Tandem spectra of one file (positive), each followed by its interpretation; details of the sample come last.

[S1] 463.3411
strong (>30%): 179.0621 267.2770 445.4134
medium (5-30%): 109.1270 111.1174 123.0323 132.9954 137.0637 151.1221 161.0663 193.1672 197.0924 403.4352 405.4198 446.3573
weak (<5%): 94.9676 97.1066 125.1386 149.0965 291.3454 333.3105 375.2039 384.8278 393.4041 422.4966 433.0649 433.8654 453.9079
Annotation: Ion formula probably C28H47O5+. Some main peaks are unassigned, so the spectrum may be mixed. Retention 19.5 min.

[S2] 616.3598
strong (>30%): 137.0597 [C8H9O2+] 184.0732 [C5H15NO4P+] 475.3420 [C29H47O5+]
medium (5-30%): 95.0853 [C7H11+] 109.0646 [C7H9O+] 109.1009 [C8H13+] 123.1170 [C9H15+] 135.0805 [C9H11O+] 163.0754 [C10H11O2+] 313.2737 [C19H37O3+] 339.2891 [C21H39O3+] 433.2928 [C26H41O5+]
weak (<5%): 91.0542 97.1010 [C7H13+] 111.1166 121.0645 121.1010 124.9997 [C2H6O4P+] 135.1169 [C10H15+] 146.9819 206.1181 211.0963 219.1018 237.1119 239.2374 [C16H31O+] 265.2528 282.2782 393.2996
Annotation: Ion formula probably C31H55NO9P+. Retention 20.3 min.

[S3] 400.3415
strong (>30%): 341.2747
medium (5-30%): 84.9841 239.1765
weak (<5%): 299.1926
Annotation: The ion is C23H46NO4+. Some main peaks are unassigned, so the spectrum may be mixed. Retention 19.3 min.

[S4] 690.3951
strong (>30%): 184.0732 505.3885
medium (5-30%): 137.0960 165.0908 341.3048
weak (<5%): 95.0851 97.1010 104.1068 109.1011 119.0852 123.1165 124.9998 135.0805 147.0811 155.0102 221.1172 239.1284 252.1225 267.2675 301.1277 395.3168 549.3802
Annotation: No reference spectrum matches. Ranked ion formulas (unconfirmed): C34H61NO11P+ 0.11. Retention 20.2 min.

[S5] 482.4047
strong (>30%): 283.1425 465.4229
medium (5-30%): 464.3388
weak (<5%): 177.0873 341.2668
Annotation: The ion is C25H56NO7+. This scan alone may not settle the call. Some main peaks are unassigned, so the spectrum may be mixed. Retention 20.4 min.

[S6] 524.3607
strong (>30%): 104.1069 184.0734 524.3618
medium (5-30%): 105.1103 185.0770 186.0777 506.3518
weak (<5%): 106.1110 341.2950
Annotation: The ion is C26H53NO7P+. The selected precursor is its M+2 isotope peak. Retention 20.1 min.

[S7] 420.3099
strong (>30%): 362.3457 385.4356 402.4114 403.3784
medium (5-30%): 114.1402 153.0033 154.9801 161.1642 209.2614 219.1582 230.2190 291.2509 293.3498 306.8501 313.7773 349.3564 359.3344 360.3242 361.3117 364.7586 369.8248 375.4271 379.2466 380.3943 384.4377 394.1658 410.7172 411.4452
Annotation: Ion formula probably C25H42NO4+. Some main peaks are unassigned, so the spectrum may be mixed. Retention 20.7 min.

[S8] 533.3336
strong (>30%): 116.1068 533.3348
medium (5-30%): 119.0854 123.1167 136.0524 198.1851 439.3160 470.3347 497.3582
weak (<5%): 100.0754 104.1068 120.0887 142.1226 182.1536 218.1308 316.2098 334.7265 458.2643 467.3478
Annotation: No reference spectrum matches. Ranked ion formulas (unconfirmed): C26H50N2O7P+ 0.36. Precursor loses HCl to 497.3582. By mass alone: 123.1167 C9H15+, 119.0854 C9H11+. Retention 20.8 min.

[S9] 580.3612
strong (>30%): 184.0731 [C5H15NO4P+]
medium (5-30%): 104.1068 [C5H14NO+] 580.3608 [precursor]
weak (<5%): 217.1069 439.3032
Annotation: Ion formula probably C28H55NO9P+. Class: Glycerophospholipids. Retention 19.6 min.

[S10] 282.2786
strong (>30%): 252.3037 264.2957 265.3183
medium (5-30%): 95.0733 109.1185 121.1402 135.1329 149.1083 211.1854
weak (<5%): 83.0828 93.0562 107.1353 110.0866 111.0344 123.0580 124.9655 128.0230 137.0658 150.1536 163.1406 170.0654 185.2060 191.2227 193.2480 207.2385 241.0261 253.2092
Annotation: Ion formula probably C18H36NO+. Some main peaks are unassigned, so the spectrum may be mixed. Retention 20.2 min.

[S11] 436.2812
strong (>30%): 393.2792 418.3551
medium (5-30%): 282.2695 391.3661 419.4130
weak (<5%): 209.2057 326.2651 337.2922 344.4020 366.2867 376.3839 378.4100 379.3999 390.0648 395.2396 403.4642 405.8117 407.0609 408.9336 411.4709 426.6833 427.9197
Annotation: The ion is C21H43NO6P+. This scan alone may not settle the call. Retention 19.7 min.

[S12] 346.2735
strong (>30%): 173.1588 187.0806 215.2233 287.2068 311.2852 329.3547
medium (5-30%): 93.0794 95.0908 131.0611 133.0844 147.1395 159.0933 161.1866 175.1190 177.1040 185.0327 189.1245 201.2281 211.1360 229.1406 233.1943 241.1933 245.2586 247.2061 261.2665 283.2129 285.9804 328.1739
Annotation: Ion formula probably C22H36NO2+. Some main peaks are unassigned, so the spectrum may be mixed. Retention 20.7 min.

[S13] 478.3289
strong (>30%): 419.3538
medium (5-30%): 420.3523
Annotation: The ion is C24H49NO6P+. This scan alone may not settle the call. Retention 19.2 min.

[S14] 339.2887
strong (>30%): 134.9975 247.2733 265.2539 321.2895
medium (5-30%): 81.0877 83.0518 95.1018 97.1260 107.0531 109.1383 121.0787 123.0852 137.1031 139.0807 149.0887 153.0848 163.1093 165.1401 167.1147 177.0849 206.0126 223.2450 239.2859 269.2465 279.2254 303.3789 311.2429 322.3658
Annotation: Ion formula probably C21H39O3+. Some main peaks are unassigned, so the spectrum may be mixed. Retention 19.8 min.

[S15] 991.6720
strong (>30%): 496.4186 599.4991 [C34H67N2O6+]
medium (5-30%): 478.4053 [C33H52NO+] 510.5217 [C33H68NO2+]
weak (<5%): 932.6712
Annotation: The ion is C48H101N2O14P2+. This scan alone may not settle the call. Retention 19.2 min.

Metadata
Sample origin: Papio anubis
MS platform: LTQ Orbitrap Velos (Thermo Scientific)
Preparation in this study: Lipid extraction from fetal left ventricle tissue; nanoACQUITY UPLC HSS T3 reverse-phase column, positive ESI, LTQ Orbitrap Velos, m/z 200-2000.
Sample metadata: material: fetal cardiac tissue
Data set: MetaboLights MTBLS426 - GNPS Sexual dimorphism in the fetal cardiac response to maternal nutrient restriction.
Tags: Papio anubis
